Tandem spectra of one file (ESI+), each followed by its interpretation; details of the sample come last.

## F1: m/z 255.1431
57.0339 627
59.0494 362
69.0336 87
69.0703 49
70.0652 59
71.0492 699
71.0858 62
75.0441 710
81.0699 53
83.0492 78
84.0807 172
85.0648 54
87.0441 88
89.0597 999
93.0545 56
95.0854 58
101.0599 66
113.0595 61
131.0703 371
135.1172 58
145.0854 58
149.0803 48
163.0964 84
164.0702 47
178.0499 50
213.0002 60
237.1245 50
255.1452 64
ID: Low-mass fragments fit 163.0964 C7H15O4+, 135.1172 C10H15+, 113.0595 C6H9O2+, 101.0599 C5H9O2+, 95.0854 C7H11+, 93.0545 C3H9O3+, 89.0597 C4H9O2+, 87.0441 C4H7O2+, 85.0648 C5H9O+, 84.0807 C5H10N+, 83.0492 C5H7O+, 81.0699 C6H9+, 75.0441 C3H7O2+, 71.0858 C5H11+, 71.0492 C4H7O+, 70.0652 C4H8N+, 69.0336 C4H5O+, 59.0494 C3H7O+, 57.0339 C3H5O+. No formula scored well. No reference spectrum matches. tR 2.2 min.

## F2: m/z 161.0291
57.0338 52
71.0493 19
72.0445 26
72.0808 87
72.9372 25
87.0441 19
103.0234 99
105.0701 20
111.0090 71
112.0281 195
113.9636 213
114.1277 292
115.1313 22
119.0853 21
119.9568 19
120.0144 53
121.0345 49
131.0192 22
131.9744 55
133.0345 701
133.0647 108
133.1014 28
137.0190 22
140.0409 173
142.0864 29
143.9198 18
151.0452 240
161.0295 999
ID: Neutral losses: CO to 133.0345. No formula scored well. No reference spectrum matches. tR 2.2 min.

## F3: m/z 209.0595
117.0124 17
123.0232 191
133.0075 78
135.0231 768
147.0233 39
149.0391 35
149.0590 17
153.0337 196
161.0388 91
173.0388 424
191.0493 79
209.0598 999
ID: Neutral losses: H2O to 191.0493, 2 H2O to 173.0388. Ranked ion formulas (unconfirmed): C14H9O2+ (75% of fragment height). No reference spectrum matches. tR 2.2 min.

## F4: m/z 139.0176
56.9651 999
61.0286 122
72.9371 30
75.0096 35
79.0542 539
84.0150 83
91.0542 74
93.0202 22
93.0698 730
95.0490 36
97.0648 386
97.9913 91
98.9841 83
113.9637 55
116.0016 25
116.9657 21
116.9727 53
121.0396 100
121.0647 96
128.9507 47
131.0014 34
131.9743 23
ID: Likely calcium adduct ion: CaC4H7N2O+. A better scan would help confirm this. (p = 0.90). tR 2.2 min.

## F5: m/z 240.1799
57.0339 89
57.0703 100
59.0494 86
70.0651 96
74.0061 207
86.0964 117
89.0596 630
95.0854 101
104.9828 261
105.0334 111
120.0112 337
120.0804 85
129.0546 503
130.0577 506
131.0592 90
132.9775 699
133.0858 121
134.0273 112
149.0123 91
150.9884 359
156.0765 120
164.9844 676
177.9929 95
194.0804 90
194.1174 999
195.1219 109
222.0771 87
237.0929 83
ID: Ion formula C10H26NO5+; adduct and structure open. A better scan would help confirm this. Some main peaks are unassigned, so the spectrum may be mixed. tR 2.3 min.

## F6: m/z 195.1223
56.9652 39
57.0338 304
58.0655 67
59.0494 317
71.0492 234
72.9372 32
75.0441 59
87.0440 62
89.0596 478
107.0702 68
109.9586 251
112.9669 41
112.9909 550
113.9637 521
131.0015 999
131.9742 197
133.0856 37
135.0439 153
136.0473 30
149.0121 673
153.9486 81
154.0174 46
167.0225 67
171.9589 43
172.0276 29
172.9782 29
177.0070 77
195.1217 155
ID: Tentative composition C8H19O5+. Some main peaks are unassigned, so the spectrum may be mixed. tR 2.3 min.

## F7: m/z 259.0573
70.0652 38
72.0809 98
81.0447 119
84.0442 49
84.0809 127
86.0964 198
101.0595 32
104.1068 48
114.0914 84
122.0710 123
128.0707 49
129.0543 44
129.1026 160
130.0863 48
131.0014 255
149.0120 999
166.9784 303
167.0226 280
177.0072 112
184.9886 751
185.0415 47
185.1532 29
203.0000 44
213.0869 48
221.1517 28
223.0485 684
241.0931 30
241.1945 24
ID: Low-mass fragments fit 122.0710 C6H8N3+, 114.0914 C6H12NO+, 84.0809 C5H10N+, 81.0447 C4H5N2+, 72.0809 C4H10N+. No formula scored well. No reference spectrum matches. tR 2.3 min.

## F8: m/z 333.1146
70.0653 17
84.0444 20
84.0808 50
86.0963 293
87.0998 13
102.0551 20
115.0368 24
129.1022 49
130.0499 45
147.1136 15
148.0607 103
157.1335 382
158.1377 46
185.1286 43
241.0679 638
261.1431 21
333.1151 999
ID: Low-mass fragments fit 130.0499 C5H8NO3+, 129.1022 C6H13N2O+, 86.0963 C5H12N+, 84.0808 C5H10N+. No formula scored well. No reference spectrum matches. tR 2.3 min.

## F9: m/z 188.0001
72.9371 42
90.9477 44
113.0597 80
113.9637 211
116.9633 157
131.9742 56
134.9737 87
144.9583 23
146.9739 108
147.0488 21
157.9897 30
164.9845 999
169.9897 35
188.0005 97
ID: Reads as inorganic or metal-containing ion. (p = 0.80). tR 2.3 min.

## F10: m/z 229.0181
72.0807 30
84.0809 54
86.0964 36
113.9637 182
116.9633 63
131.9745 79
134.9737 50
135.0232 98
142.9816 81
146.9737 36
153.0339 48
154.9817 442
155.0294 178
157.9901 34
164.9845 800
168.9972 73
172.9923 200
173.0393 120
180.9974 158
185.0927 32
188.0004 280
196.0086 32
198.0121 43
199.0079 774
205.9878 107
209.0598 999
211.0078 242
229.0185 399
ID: Likely iron adduct ion: FeC5H17O4S+. A better scan would help confirm this. (p = 0.87). tR 2.3 min.

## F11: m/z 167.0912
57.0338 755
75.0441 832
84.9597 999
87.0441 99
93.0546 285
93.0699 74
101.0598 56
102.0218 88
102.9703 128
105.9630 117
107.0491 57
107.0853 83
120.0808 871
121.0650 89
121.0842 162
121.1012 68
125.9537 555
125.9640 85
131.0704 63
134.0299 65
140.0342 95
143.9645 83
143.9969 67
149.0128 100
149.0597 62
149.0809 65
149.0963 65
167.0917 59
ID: Low-mass fragments fit 149.0809 C6H13O4+, 101.0598 C5H9O2+, 93.0546 C3H9O3+, 75.0441 C3H7O2+. No formula scored well. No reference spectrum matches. tR 2.3 min.

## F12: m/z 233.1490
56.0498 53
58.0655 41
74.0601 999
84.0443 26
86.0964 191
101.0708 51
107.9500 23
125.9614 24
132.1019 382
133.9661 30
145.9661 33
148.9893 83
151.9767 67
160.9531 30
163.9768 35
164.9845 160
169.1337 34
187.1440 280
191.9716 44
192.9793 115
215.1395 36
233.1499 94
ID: C10H21N2O4+; most likely C10H20N2O4 as [M+H]+. No structure assigned. Likely class: Carboxylic acids and derivatives. (p = 0.96). tR 2.3 min.
Peak assignments: 56.0498 C3H6N+; 58.0655 C3H8N+; 74.0601 C3H8NO+; 86.0964 C5H12N+; 101.0708 C4H9N2O+; 132.1019 C6H14NO2+; 187.1440 C9H19N2O2+ loss of CH2O2; 233.1499 C10H21N2O4+ (precursor)
Structure candidates for C10H20N2O4 [M+H]+, most likely first: Threonylleucine, CC(C)CC(NC(=O)C(N)C(C)O)C(=O)O (0.30); Thr-Ile, CCC(C)C(NC(=O)C(N)C(C)O)C(=O)O (0.10); none of these (0.60)

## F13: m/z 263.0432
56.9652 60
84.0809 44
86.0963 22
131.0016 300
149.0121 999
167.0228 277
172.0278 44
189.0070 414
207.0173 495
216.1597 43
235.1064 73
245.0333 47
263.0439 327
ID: Reads as metal adduct ion. (p = 0.53). tR 2.3 min.

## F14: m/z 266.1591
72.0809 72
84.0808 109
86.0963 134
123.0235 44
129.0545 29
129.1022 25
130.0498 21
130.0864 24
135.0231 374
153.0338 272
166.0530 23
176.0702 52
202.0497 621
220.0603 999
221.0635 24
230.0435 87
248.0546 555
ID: Neutral losses: C6H12O6 to 86.0963. Low-mass fragments fit 86.0963 C5H12N+, 84.0808 C5H10N+, 72.0809 C4H10N+. No formula scored well. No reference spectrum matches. tR 2.3 min.

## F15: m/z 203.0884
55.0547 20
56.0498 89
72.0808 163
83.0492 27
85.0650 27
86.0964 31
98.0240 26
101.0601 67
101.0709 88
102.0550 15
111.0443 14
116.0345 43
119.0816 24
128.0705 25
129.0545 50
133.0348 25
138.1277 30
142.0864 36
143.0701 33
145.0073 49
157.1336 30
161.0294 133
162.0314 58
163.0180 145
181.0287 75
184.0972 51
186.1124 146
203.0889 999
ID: Low-mass fragments fit 129.0545 C6H9O3+, 128.0705 C6H10NO2+, 101.0709 C4H9N2O+, 72.0808 C4H10N+. No formula scored well. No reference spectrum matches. tR 2.4 min.

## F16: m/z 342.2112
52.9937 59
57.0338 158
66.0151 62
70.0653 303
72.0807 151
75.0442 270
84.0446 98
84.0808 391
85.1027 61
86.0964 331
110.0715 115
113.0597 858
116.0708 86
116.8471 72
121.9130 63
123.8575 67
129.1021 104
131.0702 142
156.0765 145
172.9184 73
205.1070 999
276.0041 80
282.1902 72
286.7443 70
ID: Tentative composition C14H32NO8+. (p = 0.85). tR 2.4 min.
Peak assignments: 57.0338 C3H5O+; 75.0442 C3H7O2+; 113.0597 C6H9O2+; 131.0702 C6H11O3+; 282.1902 C12H28NO6+ loss of C2H4O2

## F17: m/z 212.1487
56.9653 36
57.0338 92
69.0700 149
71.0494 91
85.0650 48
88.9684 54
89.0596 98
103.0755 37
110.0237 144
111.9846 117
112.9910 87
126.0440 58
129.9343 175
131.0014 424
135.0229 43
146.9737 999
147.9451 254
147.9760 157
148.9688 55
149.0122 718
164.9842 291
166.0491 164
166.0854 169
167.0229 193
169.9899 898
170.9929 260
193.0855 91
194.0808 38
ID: Tentative composition C8H22NO5+. Another ion of the same compound would help confirm this. Some main peaks are unassigned, so the spectrum may be mixed. tR 2.4 min.

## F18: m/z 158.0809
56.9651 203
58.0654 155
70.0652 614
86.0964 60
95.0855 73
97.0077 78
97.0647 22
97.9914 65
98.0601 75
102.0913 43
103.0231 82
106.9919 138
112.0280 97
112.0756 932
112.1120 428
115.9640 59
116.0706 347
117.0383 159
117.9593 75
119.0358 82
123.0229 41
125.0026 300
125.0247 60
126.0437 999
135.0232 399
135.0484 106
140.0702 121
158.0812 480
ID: C7H12NO3+; most likely C7H11NO3 as [M+H]+. No structure assigned. tR 2.4 min.

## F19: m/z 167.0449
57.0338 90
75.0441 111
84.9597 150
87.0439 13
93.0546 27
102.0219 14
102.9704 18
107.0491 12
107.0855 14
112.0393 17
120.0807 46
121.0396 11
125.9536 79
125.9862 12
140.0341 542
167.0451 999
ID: Likely calcium adduct ion: CaCH11N4O3+. (p = 0.51). tR 2.4 min.

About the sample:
Sample origin: Mandrillus sphinx
MS platform: Q Exactive
Sample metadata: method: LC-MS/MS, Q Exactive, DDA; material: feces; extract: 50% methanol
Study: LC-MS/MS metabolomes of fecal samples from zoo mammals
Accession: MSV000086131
